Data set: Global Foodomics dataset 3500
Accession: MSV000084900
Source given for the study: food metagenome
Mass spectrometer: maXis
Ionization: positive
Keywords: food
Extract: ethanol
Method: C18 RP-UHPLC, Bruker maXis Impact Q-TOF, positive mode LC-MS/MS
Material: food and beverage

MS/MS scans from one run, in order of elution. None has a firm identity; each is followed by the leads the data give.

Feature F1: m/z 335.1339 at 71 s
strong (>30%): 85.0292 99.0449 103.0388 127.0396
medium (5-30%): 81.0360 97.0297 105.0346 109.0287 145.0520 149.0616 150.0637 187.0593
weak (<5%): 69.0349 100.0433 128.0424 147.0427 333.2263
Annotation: C14H23O9+; most likely C14H22O9 as [M+H]+. No structure assigned.
Fragment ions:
85.0292 C4H5O2+
97.0297 C5H5O2+
99.0449 C5H7O2+
103.0388 C4H7O3+
105.0346 C7H5O+
109.0287 C6H5O2+
127.0396 C6H7O3+

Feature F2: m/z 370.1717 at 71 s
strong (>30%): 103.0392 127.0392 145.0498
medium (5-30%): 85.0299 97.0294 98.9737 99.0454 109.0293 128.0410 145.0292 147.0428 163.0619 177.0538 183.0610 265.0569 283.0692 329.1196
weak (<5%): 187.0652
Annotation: C14H28NO10+; most likely C14H24O10 as [M+NH4]+. No structure assigned. Another ion of the same compound would help confirm this.
Fragment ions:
97.0294 C5H5O2+
99.0454 C5H7O2+
103.0392 C4H7O3+
109.0293 C6H5O2+
127.0392 C6H7O3+
145.0292 C9H5O2+
145.0498 C6H9O4+

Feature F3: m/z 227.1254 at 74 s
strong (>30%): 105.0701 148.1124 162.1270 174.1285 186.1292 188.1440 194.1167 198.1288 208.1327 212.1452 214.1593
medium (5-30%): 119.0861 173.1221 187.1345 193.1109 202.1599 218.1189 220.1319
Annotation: Fragments with one fitting formula: 148.1124 C10H14N+. No formula scored well. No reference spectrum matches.

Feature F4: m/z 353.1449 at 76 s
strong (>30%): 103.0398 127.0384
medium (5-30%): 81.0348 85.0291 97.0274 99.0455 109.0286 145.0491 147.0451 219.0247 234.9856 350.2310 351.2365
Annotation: Ion formula probably C14H25O10+. Another ion of the same compound would help confirm this.

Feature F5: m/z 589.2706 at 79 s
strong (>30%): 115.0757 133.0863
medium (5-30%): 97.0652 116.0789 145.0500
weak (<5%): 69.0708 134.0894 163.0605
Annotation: Ion formula probably C23H42N4NaO12+. Another ion of the same compound would help confirm this.
Fragment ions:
97.0652 C6H9O+
115.0757 C6H11O2+
133.0863 C6H13O3+

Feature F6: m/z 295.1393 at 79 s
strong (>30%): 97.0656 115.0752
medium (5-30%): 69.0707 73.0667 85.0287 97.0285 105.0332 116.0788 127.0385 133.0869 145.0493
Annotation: C12H23O8+; most likely C12H22O8 as [M+H]+. No structure assigned.
Fragment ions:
69.0707 C5H9+
85.0287 C4H5O2+
97.0285 C5H5O2+ (loss of C7H18O6)
97.0656 C6H9O+ (loss of C6H14O7)
105.0332 C7H5O+ (loss of C5H18O7)
115.0752 C6H11O2+ (loss of C6H12O6)
127.0385 C6H7O3+ (loss of C6H16O5)
133.0869 C6H13O3+ (loss of C6H10O5)
145.0493 C6H9O4+ (loss of C6H14O4)

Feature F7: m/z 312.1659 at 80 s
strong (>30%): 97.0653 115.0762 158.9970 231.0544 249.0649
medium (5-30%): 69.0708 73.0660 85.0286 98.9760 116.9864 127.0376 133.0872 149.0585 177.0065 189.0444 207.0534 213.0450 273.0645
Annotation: C12H26NO8+; most likely C12H22O8 as [M+NH4]+. No structure assigned.

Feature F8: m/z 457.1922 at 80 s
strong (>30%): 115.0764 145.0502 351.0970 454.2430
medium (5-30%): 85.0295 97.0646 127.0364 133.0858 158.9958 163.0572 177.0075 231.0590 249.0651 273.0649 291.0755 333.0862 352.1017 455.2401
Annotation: Fragments with one fitting formula: 115.0764 C6H11O2+, 85.0295 C4H5O2+. No formula scored well. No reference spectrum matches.

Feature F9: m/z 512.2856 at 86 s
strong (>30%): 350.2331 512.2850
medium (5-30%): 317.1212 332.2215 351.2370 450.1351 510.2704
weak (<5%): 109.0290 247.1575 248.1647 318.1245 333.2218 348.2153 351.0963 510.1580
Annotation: C26H42NO9+; most likely C26H41NO9 as [M+H]+. No structure assigned.
Fragment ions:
332.2215 C20H30NO3+ (loss of C6H12O6)
333.2218 C24H29O+ (loss of C2H13NO8)
350.2331 C20H32NO4+ (loss of C6H10O5)
512.2850 C26H42NO9+ (precursor)

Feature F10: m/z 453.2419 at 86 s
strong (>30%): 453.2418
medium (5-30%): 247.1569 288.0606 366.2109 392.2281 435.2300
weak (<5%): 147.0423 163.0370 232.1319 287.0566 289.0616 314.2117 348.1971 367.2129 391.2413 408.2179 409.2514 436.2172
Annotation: Losses from the precursor: NH3 to 436.2172, H2O to 435.2300, CO2 to 409.2514. No formula scored well. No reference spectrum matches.

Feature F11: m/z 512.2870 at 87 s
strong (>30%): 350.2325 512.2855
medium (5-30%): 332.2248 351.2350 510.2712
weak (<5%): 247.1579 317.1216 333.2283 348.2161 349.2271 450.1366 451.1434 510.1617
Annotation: C26H42NO9+; most likely C26H41NO9 as [M+H]+. No structure assigned.
Fragment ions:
332.2248 C20H30NO3+ (loss of C6H12O6)
350.2325 C20H32NO4+ (loss of C6H10O5)
512.2855 C26H42NO9+ (precursor)

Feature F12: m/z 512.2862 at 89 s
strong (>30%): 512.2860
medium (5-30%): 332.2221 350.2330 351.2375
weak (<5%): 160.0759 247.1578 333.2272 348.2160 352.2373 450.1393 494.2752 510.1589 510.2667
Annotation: C26H42NO9+; most likely C26H41NO9 as [M+H]+. No structure assigned.
Fragment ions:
332.2221 C20H30NO3+ (loss of C6H12O6)
350.2330 C20H32NO4+ (loss of C6H10O5)
494.2752 C26H40NO8+ (loss of H2O)
512.2860 C26H42NO9+ (precursor)

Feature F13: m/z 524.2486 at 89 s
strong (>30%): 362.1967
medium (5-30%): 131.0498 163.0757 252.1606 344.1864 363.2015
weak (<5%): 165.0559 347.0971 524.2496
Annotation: C26H38NO10+; most likely C26H37NO10 as [M+H]+. No structure assigned.
Fragment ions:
131.0498 C9H7O+
163.0757 C10H11O2+
252.1606 C14H22NO3+
344.1864 C20H26NO4+ (loss of C6H12O6)
362.1967 C20H28NO5+ (loss of C6H10O5)
524.2496 C26H38NO10+ (precursor)

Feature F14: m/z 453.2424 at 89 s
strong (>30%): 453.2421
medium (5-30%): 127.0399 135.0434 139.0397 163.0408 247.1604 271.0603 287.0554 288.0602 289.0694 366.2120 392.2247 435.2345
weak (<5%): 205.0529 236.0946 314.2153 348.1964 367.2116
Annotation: Fragments with one fitting formula: 139.0397 C7H7O3+, 127.0399 C6H7O3+. No formula scored well. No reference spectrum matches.

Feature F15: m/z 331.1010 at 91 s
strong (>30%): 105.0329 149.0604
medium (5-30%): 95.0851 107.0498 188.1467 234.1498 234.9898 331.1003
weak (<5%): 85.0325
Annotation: Fragments with one fitting formula: 107.0498 C7H7O+, 95.0851 C7H11+. No formula scored well. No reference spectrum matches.

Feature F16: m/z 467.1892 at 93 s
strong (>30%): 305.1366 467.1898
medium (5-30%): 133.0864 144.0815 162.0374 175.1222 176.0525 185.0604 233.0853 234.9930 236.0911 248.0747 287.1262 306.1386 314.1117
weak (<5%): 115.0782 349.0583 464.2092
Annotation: C21H32NaO10+; most likely C21H32O10 as [M+Na]+. No structure assigned. This scan alone may not settle the call.
Fragment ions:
133.0864 C6H13O3+
185.0604 C12H9O2+
287.1262 C15H20NaO4+ (loss of C6H12O6)
305.1366 C15H22NaO5+ (loss of C6H10O5)
467.1898 C21H32NaO10+ (precursor)

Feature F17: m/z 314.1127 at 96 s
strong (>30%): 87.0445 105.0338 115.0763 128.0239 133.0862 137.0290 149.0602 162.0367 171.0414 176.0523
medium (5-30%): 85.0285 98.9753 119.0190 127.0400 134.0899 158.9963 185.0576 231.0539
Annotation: Ion formula probably C14H17N3NaO4+. Another ion of the same compound would help confirm this.
Fragment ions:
85.0285 C4H5O2+
87.0445 C4H7O2+
105.0338 C7H5O+
115.0763 C6H11O2+ (loss of C8H6N3NaO2)
127.0400 C6H7O3+ (loss of C8H10N3NaO)
149.0602 C9H9O2+ (loss of C5H8N3NaO2)
185.0576 C10H10NaO2+ (loss of C4H7N3O2)

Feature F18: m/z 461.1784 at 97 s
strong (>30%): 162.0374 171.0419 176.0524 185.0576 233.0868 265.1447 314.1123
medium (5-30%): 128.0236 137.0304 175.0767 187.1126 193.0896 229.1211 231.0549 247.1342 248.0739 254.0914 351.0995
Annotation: No formula scored well. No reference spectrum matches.

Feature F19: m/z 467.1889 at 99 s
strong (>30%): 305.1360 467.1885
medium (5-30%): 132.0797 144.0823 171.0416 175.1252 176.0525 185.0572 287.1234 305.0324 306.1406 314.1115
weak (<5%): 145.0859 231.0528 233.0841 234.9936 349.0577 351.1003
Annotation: C21H32NaO10+; most likely C21H32O10 as [M+Na]+. No structure assigned. This scan alone may not settle the call.
Fragment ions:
171.0416 C9H8NaO2+
185.0572 C10H10NaO2+
305.1360 C15H22NaO5+ (loss of C6H10O5)
467.1885 C21H32NaO10+ (precursor)

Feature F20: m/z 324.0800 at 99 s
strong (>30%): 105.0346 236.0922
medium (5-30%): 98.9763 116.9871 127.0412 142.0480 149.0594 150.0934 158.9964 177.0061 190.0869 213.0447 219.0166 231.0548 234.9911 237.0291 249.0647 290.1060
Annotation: Likely calcium adduct ion: CaC10H22NO6S+.

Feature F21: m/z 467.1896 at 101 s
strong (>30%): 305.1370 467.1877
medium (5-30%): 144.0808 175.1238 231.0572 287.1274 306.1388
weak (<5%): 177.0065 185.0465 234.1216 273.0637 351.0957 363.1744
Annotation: The ion is C21H32NaO10+. This scan alone may not settle the call.
Fragment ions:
287.1274 C15H20NaO4+ (loss of C6H12O6)
305.1370 C15H22NaO5+ (loss of C6H10O5)
467.1877 C21H32NaO10+ (precursor)

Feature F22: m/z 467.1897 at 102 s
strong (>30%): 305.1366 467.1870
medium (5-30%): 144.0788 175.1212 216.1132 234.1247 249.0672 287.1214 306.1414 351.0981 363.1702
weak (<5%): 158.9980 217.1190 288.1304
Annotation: The ion is C21H32NaO10+. This scan alone may not settle the call.
Fragment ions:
305.1366 C15H22NaO5+ (loss of C6H10O5)
467.1870 C21H32NaO10+ (precursor)

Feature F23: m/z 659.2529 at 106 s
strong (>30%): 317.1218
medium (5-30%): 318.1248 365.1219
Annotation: C28H44NaO16+; most likely C28H44O16 as [M+Na]+. No structure assigned.
Fragment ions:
317.1218 C12H22NaO8+
365.1219 C16H22NaO8+

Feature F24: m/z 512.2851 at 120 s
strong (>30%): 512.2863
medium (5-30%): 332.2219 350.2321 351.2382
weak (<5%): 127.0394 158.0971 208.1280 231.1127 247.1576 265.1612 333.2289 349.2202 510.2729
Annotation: C26H42NO9+; most likely C26H41NO9 as [M+H]+. No structure assigned.
Fragment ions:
127.0394 C6H7O3+
158.0971 C11H12N+
332.2219 C20H30NO3+ (loss of C6H12O6)
333.2289 C17H33O6+ (loss of C9H9NO3)
350.2321 C20H32NO4+ (loss of C6H10O5)
512.2863 C26H42NO9+ (precursor)

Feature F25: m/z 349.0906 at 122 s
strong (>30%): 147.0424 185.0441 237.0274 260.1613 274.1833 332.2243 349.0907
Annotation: The ion is C15H18NaO8+.
